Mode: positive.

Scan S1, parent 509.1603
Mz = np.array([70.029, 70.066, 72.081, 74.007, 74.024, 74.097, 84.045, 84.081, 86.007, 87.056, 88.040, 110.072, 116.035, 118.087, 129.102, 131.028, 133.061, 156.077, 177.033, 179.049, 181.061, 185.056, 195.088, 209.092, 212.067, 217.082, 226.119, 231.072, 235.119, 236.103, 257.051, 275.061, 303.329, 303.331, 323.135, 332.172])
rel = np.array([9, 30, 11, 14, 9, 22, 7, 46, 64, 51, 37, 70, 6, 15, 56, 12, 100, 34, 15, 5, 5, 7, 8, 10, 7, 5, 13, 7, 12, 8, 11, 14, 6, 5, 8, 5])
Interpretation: Low-mass fragments fit 156.077 C6H10N3O2+, 129.102 C6H13N2O+, 118.087 C5H12NO2+, 116.035 C4H6NO3+, 110.072 C5H8N3+, 88.040 C3H6NO2+, 87.056 C3H7N2O+, 84.081 C5H10N+, 84.045 C4H6NO+, 74.097 C4H12N+, 74.024 C2H4NO2+, 72.081 C4H10N+, 70.066 C4H8N+, 70.029 C3H4NO+. Tentative formulas, best first: C24H25N6O5S+ (100% of fragment height). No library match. It comes off at 1.6 min.

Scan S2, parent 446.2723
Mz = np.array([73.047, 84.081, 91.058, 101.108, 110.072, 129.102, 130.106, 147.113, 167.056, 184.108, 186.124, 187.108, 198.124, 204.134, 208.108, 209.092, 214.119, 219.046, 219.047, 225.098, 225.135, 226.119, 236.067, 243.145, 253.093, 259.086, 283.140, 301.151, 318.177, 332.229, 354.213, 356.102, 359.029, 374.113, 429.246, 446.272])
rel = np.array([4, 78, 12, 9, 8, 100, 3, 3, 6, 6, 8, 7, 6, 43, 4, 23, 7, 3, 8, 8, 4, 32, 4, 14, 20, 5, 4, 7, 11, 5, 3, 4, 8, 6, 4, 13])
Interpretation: C18H36N7O6+; most likely C18H35N7O6 as [M+H]+. No structure assigned. Likely class: Polypeptides. (p = 0.77). It comes off at 1.3 min.
Assigned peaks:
- 84.081 C5H10N+
- 101.108 C5H13N2+
- 110.072 C5H8N3+
- 129.102 C6H13N2O+
- 167.056 C5H11O6+
- 184.108 C8H14N3O2+
- 186.124 C8H16N3O2+
- 187.108 C8H15N2O3+
- 198.124 C9H16N3O2+
- 204.134 C8H18N3O3+
- 208.108 C10H14N3O2+
- 209.092 C10H13N2O3+
- 214.119 C9H16N3O3+
- 225.098 C9H13N4O3+
- 226.119 C10H16N3O3+
- 243.145 C10H19N4O3+
- 301.151 C12H21N4O5+
- 318.177 C12H24N5O5+
- 332.229 C14H30N5O4+
- 429.246 C18H33N6O6+ loss of NH3
- 446.272 C18H36N7O6+ (precursor)

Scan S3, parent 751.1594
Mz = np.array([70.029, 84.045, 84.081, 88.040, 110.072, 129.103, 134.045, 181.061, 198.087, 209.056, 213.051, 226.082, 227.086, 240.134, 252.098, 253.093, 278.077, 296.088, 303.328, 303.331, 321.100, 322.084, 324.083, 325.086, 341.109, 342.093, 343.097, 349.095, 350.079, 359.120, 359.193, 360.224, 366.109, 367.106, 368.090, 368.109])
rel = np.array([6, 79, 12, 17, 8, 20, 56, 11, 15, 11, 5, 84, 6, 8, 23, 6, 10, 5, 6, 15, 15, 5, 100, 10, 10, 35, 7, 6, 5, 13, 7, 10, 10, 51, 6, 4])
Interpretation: Low-mass fragments fit 129.103 C6H13N2O+, 110.072 C5H8N3+, 88.040 C3H6NO2+, 84.081 C5H10N+, 84.045 C4H6NO+, 70.029 C3H4NO+. Formula: undetermined. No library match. It comes off at 1.7 min.

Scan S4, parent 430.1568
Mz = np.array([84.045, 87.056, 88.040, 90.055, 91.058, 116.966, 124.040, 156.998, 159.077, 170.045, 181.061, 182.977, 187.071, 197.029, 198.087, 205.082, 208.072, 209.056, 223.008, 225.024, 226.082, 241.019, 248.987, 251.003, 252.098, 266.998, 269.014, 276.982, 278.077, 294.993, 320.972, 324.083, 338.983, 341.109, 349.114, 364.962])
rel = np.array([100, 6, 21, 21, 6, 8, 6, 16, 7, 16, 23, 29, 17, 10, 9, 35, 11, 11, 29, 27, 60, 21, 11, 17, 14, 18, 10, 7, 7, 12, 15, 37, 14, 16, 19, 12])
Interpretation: Best ion formula, uncertain: C16H24N5O9+. (p = 0.82). It comes off at 1.9 min.
Assigned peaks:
- 84.045 C4H6NO+
- 87.056 C3H7N2O+
- 88.040 C3H6NO2+
- 90.055 C3H8NO2+
- 124.040 C6H6NO2+
- 156.998 C2H5O8+
- 159.077 C6H11N2O3+
- 170.045 C7H8NO4+
- 181.061 C8H9N2O3+
- 182.977 C3H3O9+
- 187.071 C7H11N2O4+
- 197.029 C5H9O8+
- 198.087 C8H12N3O3+
- 205.082 C7H13N2O5+
- 208.072 C9H10N3O3+
- 209.056 C9H9N2O4+
- 223.008 C6H7O9+
- 225.024 C6H9O9+
- 226.082 C9H12N3O4+
- 248.987 C5H3N3O9+•
- 251.003 C5H5N3O9+•
- 252.098 C11H14N3O4+
- 278.077 C12H12N3O5+
- 324.083 C13H14N3O7+
- 341.109 C13H17N4O7+ loss of C3H7NO2
- 349.114 C15H17N4O6+ loss of CH7NO3

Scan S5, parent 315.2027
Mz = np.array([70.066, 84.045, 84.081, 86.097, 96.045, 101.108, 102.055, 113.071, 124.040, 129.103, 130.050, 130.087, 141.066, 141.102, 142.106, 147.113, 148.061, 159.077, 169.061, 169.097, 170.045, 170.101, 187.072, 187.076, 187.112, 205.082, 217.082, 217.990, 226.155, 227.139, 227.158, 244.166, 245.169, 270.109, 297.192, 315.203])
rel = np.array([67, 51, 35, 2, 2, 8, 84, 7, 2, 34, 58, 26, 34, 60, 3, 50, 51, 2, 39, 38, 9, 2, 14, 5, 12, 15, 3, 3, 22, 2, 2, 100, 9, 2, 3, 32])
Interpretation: Likely alanylprolyllysine, CC(N)C(=O)N1CCCC1C(=O)NC(CCCCN)C(=O)O or a close isomer (C14H26N4O4, [M+H]+). (p = 0.75). It comes off at 1.8 min.
Chance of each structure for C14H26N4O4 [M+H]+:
- 0.75 alanylprolyllysine, CC(N)C(=O)N1CCCC1C(=O)NC(CCCCN)C(=O)O
- 0.25 other
Assigned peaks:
- 70.066 C4H8N+
- 84.045 C4H6NO+
- 84.081 C5H10N+
- 101.108 C5H13N2+
- 102.055 C4H8NO2+
- 113.071 C5H9N2O+
- 129.103 C6H13N2O+
- 130.050 C5H8NO3+
- 130.087 C6H12NO2+
- 141.066 C6H9N2O2+
- 141.102 C7H13N2O+
- 147.113 C6H15N2O2+
- 148.061 C5H10NO4+
- 169.061 C7H9N2O3+
- 169.097 C8H13N2O2+
- 170.045 C7H8NO4+
- 187.072 C7H11N2O4+
- 226.155 C11H20N3O2+ loss of C3H7NO2
- 244.166 C11H22N3O3+ loss of C3H5NO
- 315.203 C14H27N4O4+ (precursor)

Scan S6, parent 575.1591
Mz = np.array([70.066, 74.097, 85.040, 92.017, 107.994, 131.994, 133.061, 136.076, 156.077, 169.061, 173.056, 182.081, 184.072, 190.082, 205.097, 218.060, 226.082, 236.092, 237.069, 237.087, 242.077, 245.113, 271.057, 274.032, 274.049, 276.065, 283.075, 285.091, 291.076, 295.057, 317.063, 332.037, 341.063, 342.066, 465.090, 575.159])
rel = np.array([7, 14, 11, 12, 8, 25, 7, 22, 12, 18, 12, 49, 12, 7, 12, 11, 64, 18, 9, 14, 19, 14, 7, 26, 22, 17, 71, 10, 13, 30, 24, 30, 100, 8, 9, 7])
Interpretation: Low-mass fragments fit 173.056 C6H9N2O4+, 169.061 C7H9N2O3+, 156.077 C6H10N3O2+, 136.076 C8H10NO+, 85.040 C3H5N2O+, 70.066 C4H8N+. Formula: undetermined. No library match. It comes off at 2.2 min.

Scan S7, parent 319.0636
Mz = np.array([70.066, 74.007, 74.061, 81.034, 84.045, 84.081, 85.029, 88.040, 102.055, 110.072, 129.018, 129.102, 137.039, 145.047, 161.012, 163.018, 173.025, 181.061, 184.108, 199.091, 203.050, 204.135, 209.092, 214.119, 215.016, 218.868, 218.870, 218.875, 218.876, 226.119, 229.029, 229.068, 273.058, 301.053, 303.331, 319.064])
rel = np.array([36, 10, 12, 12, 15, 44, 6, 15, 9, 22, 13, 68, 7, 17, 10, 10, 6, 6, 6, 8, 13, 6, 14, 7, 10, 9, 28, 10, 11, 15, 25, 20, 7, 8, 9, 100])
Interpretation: Neutral losses: H2O to 301.053. Low-mass fragments fit 129.018 C5H5O4+, 110.072 C5H8N3+, 102.055 C4H8NO2+, 88.040 C3H6NO2+, 85.029 C4H5O2+, 84.081 C5H10N+, 84.045 C4H6NO+, 81.034 C5H5O+, 74.061 C3H8NO+. Formula: undetermined. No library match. It comes off at 1.7 min.

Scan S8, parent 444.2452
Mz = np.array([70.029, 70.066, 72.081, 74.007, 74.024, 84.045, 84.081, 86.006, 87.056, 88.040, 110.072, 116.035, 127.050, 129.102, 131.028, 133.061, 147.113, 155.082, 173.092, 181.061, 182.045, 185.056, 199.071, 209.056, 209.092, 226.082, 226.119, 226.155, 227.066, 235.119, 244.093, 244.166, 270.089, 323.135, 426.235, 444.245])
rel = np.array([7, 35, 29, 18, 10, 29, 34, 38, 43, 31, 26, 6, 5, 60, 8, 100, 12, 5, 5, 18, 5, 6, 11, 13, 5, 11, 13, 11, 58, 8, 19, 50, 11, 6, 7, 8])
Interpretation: Best ion formula, uncertain: C19H34N5O7+. (p = 0.60). It comes off at 1.6 min.
Assigned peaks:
- 70.029 C3H4NO+
- 70.066 C4H8N+
- 72.081 C4H10N+
- 74.024 C2H4NO2+
- 84.045 C4H6NO+
- 84.081 C5H10N+
- 87.056 C3H7N2O+
- 88.040 C3H6NO2+
- 110.072 C5H8N3+
- 116.035 C4H6NO3+
- 127.050 C5H7N2O2+
- 129.102 C6H13N2O+
- 133.061 C4H9N2O3+
- 147.113 C6H15N2O2+
- 155.082 C7H11N2O2+
- 173.092 C7H13N2O3+
- 181.061 C8H9N2O3+
- 182.045 C8H8NO4+
- 185.056 C7H9N2O4+
- 199.071 C8H11N2O4+
- 209.056 C9H9N2O4+
- 209.092 C10H13N2O3+
- 226.082 C9H12N3O4+
- 226.119 C10H16N3O3+
- 226.155 C11H20N3O2+
- 227.066 C9H11N2O5+
- 244.093 C9H14N3O5+
- 244.166 C11H22N3O3+
- 270.089 C16H14O4+•
- 426.235 C19H32N5O6+ loss of H2O
- 444.245 C19H34N5O7+ (precursor)

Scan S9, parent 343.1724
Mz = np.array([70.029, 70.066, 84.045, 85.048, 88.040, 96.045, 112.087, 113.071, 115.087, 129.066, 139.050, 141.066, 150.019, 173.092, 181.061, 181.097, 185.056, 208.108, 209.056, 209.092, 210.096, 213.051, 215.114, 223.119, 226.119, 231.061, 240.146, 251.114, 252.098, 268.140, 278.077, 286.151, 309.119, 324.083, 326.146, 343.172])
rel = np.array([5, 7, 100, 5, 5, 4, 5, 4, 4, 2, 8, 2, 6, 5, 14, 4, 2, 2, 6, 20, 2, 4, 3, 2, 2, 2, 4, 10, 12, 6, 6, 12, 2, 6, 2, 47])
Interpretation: Best ion formula, uncertain: C13H23N6O5+. (p = 0.83). It comes off at 1.7 min.
Assigned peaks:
- 70.029 C3H4NO+
- 70.066 C4H8N+
- 84.045 C4H6NO+
- 88.040 C3H6NO2+
- 112.087 C5H10N3+
- 113.071 C5H9N2O+
- 115.087 C5H11N2O+
- 139.050 C6H7N2O2+
- 150.019 C7H4NO3+
- 173.092 C7H13N2O3+
- 181.061 C8H9N2O3+
- 181.097 C9H13N2O2+
- 209.056 C9H9N2O4+
- 209.092 C10H13N2O3+
- 251.114 C11H15N4O3+ loss of C2H8N2O2
- 252.098 C11H14N3O4+ loss of C2H9N3O
- 268.140 C11H18N5O3+ loss of C2H5NO2
- 286.151 C11H20N5O4+ loss of C2H3NO
- 343.172 C13H23N6O5+ (precursor)

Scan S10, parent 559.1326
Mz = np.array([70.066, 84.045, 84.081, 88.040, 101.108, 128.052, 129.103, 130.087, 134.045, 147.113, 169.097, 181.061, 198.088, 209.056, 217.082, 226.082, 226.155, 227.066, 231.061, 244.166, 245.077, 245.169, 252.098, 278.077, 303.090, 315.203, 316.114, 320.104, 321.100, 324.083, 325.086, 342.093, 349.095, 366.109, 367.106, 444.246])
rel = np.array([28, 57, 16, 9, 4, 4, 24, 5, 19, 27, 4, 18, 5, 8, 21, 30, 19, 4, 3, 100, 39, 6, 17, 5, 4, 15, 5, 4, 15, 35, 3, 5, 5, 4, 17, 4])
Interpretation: Low-mass fragments fit 147.113 C6H15N2O2+, 130.087 C6H12NO2+, 129.103 C6H13N2O+, 88.040 C3H6NO2+, 84.081 C5H10N+, 84.045 C4H6NO+. Formula: undetermined. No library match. It comes off at 1.7 min.

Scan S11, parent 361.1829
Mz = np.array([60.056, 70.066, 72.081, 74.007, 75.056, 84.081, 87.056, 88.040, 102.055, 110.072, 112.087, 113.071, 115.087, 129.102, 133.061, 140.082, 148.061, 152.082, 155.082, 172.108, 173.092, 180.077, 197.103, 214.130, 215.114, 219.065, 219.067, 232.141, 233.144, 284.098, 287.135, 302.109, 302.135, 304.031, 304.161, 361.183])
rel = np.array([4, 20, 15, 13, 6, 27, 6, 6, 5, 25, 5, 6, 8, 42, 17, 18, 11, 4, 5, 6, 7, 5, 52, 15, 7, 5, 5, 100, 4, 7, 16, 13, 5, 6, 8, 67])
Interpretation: Neutral losses: C5H7NO3 to 232.141. Low-mass fragments fit 173.092 C7H13N2O3+, 172.108 C7H14N3O2+, 155.082 C7H11N2O2+, 148.061 C5H10NO4+, 140.082 C6H10N3O+, 129.102 C6H13N2O+, 115.087 C5H11N2O+, 113.071 C5H9N2O+, 110.072 C5H8N3+, 88.040 C3H6NO2+, 87.056 C3H7N2O+, 84.081 C5H10N+, 75.056 C2H7N2O+, 72.081 C4H10N+, 70.066 C4H8N+. Tentative formulas, best first: C13H25N6O6+ (82% of fragment height). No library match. It comes off at 1.5 min.

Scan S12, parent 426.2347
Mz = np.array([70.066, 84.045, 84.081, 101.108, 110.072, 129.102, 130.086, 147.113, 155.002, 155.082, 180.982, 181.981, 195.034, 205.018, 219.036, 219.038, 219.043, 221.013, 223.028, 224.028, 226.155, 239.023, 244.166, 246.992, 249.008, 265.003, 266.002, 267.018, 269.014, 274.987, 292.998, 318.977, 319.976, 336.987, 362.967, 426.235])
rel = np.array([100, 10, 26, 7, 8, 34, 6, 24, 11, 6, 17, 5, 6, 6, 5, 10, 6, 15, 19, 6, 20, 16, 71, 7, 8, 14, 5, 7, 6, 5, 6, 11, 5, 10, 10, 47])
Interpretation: C19H32N5O6+; most likely C19H31N5O6 as [M+H]+. No structure assigned. (p = 0.82). It comes off at 2.1 min.
Assigned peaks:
- 70.066 C4H8N+
- 84.045 C4H6NO+
- 84.081 C5H10N+
- 101.108 C5H13N2+
- 110.072 C5H8N3+
- 129.102 C6H13N2O+
- 130.086 C6H12NO2+
- 147.113 C6H15N2O2+
- 155.082 C7H11N2O2+
- 219.036 C5H7N4O6+
- 226.155 C11H20N3O2+
- 244.166 C11H22N3O3+
- 426.235 C19H32N5O6+ (precursor)

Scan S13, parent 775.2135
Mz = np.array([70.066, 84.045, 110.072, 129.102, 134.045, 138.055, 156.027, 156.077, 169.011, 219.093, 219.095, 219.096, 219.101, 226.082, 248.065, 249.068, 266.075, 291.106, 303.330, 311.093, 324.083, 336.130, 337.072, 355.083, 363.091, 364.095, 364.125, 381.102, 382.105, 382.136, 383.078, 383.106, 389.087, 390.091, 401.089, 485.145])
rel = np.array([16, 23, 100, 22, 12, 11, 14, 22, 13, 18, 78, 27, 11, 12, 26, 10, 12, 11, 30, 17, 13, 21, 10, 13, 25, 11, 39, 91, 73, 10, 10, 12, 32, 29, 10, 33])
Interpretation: Low-mass fragments fit 156.077 C6H10N3O2+, 138.055 C7H8NO2+, 129.102 C6H13N2O+, 110.072 C5H8N3+, 84.045 C4H6NO+, 70.066 C4H8N+. Formula: undetermined. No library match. It comes off at 1.7 min.

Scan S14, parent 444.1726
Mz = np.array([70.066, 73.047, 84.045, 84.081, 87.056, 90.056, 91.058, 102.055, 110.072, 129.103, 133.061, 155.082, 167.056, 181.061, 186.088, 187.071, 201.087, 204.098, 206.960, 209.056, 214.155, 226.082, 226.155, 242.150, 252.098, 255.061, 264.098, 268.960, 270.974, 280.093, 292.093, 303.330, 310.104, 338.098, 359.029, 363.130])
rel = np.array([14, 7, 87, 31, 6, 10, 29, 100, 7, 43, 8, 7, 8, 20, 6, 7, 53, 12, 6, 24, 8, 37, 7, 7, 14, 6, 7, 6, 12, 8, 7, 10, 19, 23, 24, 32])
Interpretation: Best ion formula, uncertain: C17H26N5O9+. (p = 0.84). It comes off at 2.1 min.
Assigned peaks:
- 70.066 C4H8N+
- 84.045 C4H6NO+
- 84.081 C5H10N+
- 87.056 C3H7N2O+
- 90.056 C3H8NO2+
- 102.055 C4H8NO2+
- 110.072 C5H8N3+
- 129.103 C6H13N2O+
- 133.061 C4H9N2O3+
- 155.082 C7H11N2O2+
- 167.056 C5H11O6+
- 181.061 C8H9N2O3+
- 186.088 C7H12N3O3+
- 187.071 C7H11N2O4+
- 201.087 C8H13N2O4+
- 204.098 C7H14N3O4+
- 209.056 C9H9N2O4+
- 214.155 C10H20N3O2+
- 226.082 C9H12N3O4+
- 226.155 C11H20N3O2+
- 242.150 C11H20N3O3+
- 252.098 C11H14N3O4+
- 255.061 C10H11N2O6+
- 264.098 C12H14N3O4+
- 280.093 C12H14N3O5+
- 292.093 C13H14N3O5+
- 310.104 C13H16N3O6+
- 338.098 C14H16N3O7+
- 363.130 C16H19N4O6+ loss of CH7NO3

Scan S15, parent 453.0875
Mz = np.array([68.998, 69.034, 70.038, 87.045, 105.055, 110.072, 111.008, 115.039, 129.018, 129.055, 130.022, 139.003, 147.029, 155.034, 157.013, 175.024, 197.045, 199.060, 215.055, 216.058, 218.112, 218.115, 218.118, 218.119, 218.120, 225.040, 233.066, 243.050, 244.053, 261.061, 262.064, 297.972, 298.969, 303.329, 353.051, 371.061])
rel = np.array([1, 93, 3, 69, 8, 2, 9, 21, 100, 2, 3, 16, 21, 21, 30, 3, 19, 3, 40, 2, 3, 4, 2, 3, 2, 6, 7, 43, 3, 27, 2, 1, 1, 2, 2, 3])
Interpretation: C16H21O15+; most likely C16H20O15 as [M+H]+. No structure assigned. (p = 0.81). It comes off at 2.1 min.
Assigned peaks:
- 69.034 C4H5O+
- 87.045 C4H7O2+
- 105.055 C4H9O3+
- 111.008 C5H3O3+
- 115.039 C5H7O3+
- 129.018 C5H5O4+
- 147.029 C5H7O5+
- 155.034 C7H7O4+
- 157.013 C6H5O5+
- 197.045 C9H9O5+
- 215.055 C9H11O6+
- 225.040 C10H9O6+
- 233.066 C9H13O7+
- 243.050 C10H11O7+
- 261.061 C10H13O8+

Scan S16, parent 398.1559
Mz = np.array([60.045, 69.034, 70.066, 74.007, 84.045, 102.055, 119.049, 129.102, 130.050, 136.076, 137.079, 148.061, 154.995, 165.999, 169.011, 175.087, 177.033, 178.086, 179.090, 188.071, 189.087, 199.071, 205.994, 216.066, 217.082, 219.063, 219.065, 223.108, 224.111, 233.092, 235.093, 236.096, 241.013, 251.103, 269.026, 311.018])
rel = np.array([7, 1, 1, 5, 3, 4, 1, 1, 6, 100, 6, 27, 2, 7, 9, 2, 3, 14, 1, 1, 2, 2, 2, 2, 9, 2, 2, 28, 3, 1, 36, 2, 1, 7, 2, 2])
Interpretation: [M+H]+ of C17H23N3O8; a weak lead is Tyr-Ser-Glu, NC(Cc1ccc(O)cc1)C(=O)NC(CO)C(=O)NC(CCC(=O)O)C(=O)O or something close to it. Likely class: Polypeptides. (p = 0.65). It comes off at 2.4 min.
Chance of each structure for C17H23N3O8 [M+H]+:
- 0.65 Tyr-Ser-Glu, NC(Cc1ccc(O)cc1)C(=O)NC(CO)C(=O)NC(CCC(=O)O)C(=O)O
- 0.35 other
Assigned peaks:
- 60.045 C2H6NO+
- 130.050 C5H8NO3+
- 136.076 C8H10NO+
- 148.061 C5H10NO4+
- 165.999 C3H4NO7+
- 178.086 C10H12NO2+
- 217.082 C8H13N2O5+
- 223.108 C11H15N2O3+
- 235.093 C8H15N2O6+
- 251.103 C12H15N2O4+

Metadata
Sample origin: Vipera
Mass spectrometer: Q Exactive HF
Preparation in this study: Venom samples analysed native or reduced with TCEP; top-down LC-MS/MS on Q Exactive HF.
Treatment: native (not reduced)
Material: venom
Dataset: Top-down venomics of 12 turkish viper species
